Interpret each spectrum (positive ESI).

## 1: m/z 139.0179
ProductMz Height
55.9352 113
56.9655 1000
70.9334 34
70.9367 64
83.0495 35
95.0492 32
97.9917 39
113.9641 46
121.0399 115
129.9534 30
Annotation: Likely calcium adduct ion: CaC4H7N2O+. It comes off at 5.5 min.

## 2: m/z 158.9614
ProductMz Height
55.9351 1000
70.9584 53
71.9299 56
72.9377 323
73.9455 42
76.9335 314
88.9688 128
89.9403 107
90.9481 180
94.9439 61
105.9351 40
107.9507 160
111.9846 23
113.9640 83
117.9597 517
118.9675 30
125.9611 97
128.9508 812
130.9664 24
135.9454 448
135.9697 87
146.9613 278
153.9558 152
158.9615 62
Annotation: Reads as inorganic or metal-containing ion. It comes off at 5.5 min.

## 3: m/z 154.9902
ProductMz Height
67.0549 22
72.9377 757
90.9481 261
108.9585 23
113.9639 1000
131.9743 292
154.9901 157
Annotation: Reads as inorganic or metal-containing ion. It comes off at 5.5 min.

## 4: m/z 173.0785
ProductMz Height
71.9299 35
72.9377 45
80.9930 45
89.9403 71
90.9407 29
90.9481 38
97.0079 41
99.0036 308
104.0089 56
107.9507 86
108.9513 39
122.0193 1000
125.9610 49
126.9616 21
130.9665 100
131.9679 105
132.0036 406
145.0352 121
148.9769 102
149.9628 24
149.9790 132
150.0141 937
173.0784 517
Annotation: Ion formula C6H14NaO4+; adduct and structure open. This ion alone may not settle the call. Some main peaks are unassigned, so the spectrum may be mixed. It comes off at 5.5 min.

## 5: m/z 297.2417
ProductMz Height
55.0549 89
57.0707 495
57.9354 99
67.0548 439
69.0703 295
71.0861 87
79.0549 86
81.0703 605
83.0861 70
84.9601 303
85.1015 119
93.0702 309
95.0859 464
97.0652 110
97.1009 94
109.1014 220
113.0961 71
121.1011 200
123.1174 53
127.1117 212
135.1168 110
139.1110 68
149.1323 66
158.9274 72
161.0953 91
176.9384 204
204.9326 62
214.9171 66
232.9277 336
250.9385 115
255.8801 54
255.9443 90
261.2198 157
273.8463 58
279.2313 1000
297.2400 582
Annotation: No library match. Formula: undetermined. Losses from the precursor: H2O to 279.2313. Small ions: 149.1323 C11H17+, 135.1168 C10H15+, 123.1174 C9H15+, 121.1011 C9H13+, 109.1014 C8H13+, 97.1009 C7H13+, 97.0652 C6H9O+, 95.0859 C7H11+, 93.0702 C7H9+, 85.1015 C6H13+, 83.0861 C6H11+, 81.0703 C6H9+, 79.0549 C6H7+, 71.0861 C5H11+, 69.0703 C5H9+, 67.0548 C5H7+, 57.0707 C4H9+, 55.0549 C4H7+. It comes off at 5.6 min.

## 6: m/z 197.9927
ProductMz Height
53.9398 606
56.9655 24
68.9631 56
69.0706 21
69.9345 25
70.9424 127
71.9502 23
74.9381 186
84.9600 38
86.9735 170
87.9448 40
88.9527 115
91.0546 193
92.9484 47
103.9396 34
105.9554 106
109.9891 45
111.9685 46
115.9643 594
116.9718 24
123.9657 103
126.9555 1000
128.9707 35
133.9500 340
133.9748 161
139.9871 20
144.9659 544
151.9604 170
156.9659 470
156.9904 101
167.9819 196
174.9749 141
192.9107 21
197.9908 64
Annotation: Reads as inorganic or metal-containing ion. It comes off at 5.6 min.

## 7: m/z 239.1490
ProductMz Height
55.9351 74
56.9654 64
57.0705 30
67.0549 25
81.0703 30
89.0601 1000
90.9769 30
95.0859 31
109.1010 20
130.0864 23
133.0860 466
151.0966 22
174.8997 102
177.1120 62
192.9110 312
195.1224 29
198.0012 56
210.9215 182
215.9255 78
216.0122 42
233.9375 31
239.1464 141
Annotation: Likely pentaethylene glycol, OCCOCCOCCOCCOCCO (C10H22O6, [M+H]+). It comes off at 5.5 min.
Chance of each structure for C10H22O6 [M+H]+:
  pentaethylene glycol, OCCOCCOCCOCCOCCO (0.90)
  something else (0.10)
Annotated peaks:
  m/z 89.0601 C4H9O2+ (*CCOCCO)
  m/z 133.0860 C6H13O3+ (*CCOCCOCCO)
  m/z 177.1120 C8H17O4+ (*CCOCCOCCOCCO)

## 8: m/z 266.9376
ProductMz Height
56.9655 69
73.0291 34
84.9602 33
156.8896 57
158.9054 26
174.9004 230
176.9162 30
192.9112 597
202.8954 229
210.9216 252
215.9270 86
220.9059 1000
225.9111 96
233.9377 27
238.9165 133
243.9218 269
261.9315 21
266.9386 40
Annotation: Reads as inorganic or metal-containing ion. It comes off at 5.5 min.

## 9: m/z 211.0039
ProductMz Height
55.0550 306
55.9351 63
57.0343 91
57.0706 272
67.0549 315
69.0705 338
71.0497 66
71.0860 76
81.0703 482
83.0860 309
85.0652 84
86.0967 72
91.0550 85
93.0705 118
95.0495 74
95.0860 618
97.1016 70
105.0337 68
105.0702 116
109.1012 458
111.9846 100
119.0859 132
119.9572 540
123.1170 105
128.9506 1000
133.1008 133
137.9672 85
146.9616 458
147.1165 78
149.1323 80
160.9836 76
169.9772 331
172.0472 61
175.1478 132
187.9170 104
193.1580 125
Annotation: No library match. Formula: undetermined. Small ions: 57.0343 C3H5O+. It comes off at 5.5 min.

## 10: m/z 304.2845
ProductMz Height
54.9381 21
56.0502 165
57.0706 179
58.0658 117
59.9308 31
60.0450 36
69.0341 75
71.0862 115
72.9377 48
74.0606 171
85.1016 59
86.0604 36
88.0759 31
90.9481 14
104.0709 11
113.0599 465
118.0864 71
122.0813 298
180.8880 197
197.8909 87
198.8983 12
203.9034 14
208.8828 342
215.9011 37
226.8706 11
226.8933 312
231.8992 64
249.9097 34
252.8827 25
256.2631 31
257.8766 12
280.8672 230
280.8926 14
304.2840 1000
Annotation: [M+H]+ of C17H37NO3; a weak lead is N,N-bis(2-hydroxyethyl)tridecan-1-amine oxide, CCCCCCCCCCCCC[N+]([O-])(CCO)CCO or something close to it. A better scan would help confirm this. It comes off at 5.5 min.
Chance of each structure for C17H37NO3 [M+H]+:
  N,N-bis(2-hydroxyethyl)tridecan-1-amine oxide, CCCCCCCCCCCCC[N+]([O-])(CCO)CCO (0.54)
  something else (0.46)
Annotated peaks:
  m/z 56.0502 C3H6N+
  m/z 57.0706 C4H9+
  m/z 58.0658 C3H8N+
  m/z 60.0450 C2H6NO+
  m/z 69.0341 C4H5O+
  m/z 71.0862 C5H11+
  m/z 74.0606 C3H8NO+
  m/z 85.1016 C6H13+
  m/z 86.0604 C4H8NO+
  m/z 88.0759 C4H10NO+
  m/z 113.0599 C6H9O2+
  m/z 118.0864 C5H12NO2+
  m/z 122.0813 C4H12NO3+
  m/z 256.2631 C16H34NO+ loss of CH4O2
  m/z 304.2840 C17H38NO3+ precursor

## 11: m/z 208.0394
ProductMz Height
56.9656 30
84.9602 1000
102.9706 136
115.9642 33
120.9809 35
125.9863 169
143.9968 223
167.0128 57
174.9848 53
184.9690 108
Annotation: Reads as inorganic or metal-containing ion. It comes off at 5.4 min.

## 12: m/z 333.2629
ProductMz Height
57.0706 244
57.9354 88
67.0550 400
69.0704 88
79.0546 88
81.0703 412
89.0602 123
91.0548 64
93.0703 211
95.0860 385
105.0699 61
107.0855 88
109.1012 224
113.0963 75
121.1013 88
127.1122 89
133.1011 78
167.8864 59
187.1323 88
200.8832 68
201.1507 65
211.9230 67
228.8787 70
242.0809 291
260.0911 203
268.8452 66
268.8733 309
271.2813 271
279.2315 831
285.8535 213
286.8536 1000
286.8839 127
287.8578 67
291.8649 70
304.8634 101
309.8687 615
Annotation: Ion C18H37O5+, likely [M+H]+ of C18H36O5; structure open. It comes off at 5.6 min.

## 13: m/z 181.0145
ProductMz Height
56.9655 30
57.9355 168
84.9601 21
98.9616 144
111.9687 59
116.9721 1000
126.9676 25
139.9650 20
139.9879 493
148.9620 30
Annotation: Reads as inorganic or metal-containing ion. It comes off at 5.6 min.

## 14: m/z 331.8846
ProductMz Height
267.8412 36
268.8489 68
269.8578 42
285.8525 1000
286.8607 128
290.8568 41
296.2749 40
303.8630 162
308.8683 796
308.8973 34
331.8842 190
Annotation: Reads as inorganic or metal-containing ion. It comes off at 5.5 min.

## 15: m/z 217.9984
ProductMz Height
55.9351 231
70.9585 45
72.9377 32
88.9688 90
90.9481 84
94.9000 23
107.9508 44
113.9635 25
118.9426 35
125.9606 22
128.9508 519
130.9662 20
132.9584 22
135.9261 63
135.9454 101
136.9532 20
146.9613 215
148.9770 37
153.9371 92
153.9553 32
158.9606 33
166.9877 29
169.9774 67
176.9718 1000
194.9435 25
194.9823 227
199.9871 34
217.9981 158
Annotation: Reads as inorganic or metal-containing ion. It comes off at 5.6 min.

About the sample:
Mass spectrometer: Q Exactive
Run type: standard
Method: polar C18, positive mode, Q Exactive
Data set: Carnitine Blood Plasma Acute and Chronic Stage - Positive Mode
